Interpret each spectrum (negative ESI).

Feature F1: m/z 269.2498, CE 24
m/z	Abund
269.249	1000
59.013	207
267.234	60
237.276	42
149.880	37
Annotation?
Ion formula C17H33O2-; adduct and structure open. RT 568 s.

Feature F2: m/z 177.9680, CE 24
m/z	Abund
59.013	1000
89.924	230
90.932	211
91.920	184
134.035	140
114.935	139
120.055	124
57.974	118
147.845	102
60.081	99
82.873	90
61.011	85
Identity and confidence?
Likely inorganic or metal-containing ion. RT 568 s.

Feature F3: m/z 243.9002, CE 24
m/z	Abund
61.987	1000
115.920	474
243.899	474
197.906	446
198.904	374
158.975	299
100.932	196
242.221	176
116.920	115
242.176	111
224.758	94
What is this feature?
Likely inorganic or metal-containing ion. RT 568 s.

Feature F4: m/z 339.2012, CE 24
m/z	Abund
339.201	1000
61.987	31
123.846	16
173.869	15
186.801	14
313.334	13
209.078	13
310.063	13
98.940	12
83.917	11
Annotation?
Best ion formula, uncertain: C19H31O3S-. This scan alone may not settle the call. RT 571 s.

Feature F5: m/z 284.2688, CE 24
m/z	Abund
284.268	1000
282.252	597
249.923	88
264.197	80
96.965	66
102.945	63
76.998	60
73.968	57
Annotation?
Ion formula C18H35O2-; adduct and structure open. What was isolated is the M+1 isotope of that ion. RT 572 s.

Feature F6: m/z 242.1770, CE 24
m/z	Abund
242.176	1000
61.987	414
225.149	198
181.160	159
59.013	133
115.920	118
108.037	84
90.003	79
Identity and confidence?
Best ion formula, uncertain: C13H24NO3-. The call may need more than this one scan. RT 573 s.

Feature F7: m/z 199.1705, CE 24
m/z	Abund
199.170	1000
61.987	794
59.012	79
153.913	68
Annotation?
Best ion formula, uncertain: C12H23O2-. This scan alone may not settle the call. RT 574 s.

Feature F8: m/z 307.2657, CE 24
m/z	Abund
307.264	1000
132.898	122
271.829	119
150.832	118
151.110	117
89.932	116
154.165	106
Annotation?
Best ion formula, uncertain: C20H35O2-. RT 574 s.

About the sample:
Sample origin: Homo sapiens
Instrument: Thermo Q Exactive Orbitrap
Strain: THP1
Genotype: IFITM3 overexpression
Material: cultured cells
Sample: group: THP1 Oe-IFITM3; chromatography: Reversed phase; ACQUITY UPLC HSS T3 (150 x 2.1mm,1.8um)
Dataset: IFN-inducible phospholipid levels govern endosomal antiviral immunity
Accession: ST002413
